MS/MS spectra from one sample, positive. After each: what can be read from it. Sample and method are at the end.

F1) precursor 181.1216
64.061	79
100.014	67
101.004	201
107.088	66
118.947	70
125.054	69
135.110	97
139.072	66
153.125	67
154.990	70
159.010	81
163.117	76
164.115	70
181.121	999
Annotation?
Composition C11H17O2+; not identified further. This scan alone may not settle the call. It comes off at 202 s.

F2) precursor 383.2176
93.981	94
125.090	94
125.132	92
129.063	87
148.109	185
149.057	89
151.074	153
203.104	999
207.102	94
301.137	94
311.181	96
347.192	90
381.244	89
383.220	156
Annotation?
Ion formula probably C22H32NaO4+. This scan alone may not settle the call. It comes off at 207 s.
Peaks: 125.132 = C9H17+; 149.057 = C7H10NaO2+; 203.104 = C11H16NaO2+; 207.102 = C12H15O3+; 301.137 = C16H22NaO4+; 383.220 = C22H32NaO4+ precursor

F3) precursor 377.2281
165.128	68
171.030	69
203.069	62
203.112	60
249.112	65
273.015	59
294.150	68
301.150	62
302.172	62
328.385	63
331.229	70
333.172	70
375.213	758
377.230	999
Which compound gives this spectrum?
Ion formula probably C20H34NaO5+. This scan alone may not settle the call. It comes off at 233 s.

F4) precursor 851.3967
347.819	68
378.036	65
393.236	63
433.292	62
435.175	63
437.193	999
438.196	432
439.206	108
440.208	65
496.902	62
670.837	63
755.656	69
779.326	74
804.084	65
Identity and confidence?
Ion formula probably C48H60NaO12+. This scan alone may not settle the call. It comes off at 255 s.
Peaks: 393.236 = C24H34NaO3+

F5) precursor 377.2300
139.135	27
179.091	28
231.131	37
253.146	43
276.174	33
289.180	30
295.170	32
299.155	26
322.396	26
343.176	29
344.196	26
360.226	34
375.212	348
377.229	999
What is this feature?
Ion formula probably C20H34NaO5+. This scan alone may not settle the call. It comes off at 268 s.

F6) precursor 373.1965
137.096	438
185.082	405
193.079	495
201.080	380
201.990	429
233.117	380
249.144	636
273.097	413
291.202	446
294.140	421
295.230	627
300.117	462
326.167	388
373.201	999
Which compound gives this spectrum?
Ion formula probably C20H30NaO5+. This scan alone may not settle the call. Much of the strong signal is not assigned to this ion. It comes off at 295 s.

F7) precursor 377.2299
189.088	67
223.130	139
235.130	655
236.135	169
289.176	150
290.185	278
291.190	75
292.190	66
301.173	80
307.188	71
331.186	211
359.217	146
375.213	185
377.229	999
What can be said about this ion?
Ion formula probably C20H34NaO5+. It comes off at 313 s.
Peaks: 189.088 = C10H14NaO2+; 223.130 = C11H20NaO3+; 331.186 = C18H28NaO4+; 359.217 = C20H32NaO4+; 377.229 = C20H34NaO5+ precursor

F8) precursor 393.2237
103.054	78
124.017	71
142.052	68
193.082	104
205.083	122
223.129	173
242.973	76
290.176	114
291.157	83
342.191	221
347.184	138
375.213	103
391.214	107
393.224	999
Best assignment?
Ion formula probably C20H34NaO6+. This scan alone may not settle the call. It comes off at 313 s.
Peaks: 103.054 = C8H7+; 193.082 = C9H14NaO3+; 205.083 = C10H14NaO3+; 223.129 = C11H20NaO3+; 347.184 = C18H28NaO5+; 375.213 = C20H32NaO5+; 393.224 = C20H34NaO6+ precursor

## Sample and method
Organism: Cyanobacteria
Mass spectrometer: maXis
Preparation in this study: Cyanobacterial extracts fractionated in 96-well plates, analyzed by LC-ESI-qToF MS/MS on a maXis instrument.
Method: LC-ESI-qToF MS/MS, maXis
Data set: Cyanobacteria
MassIVE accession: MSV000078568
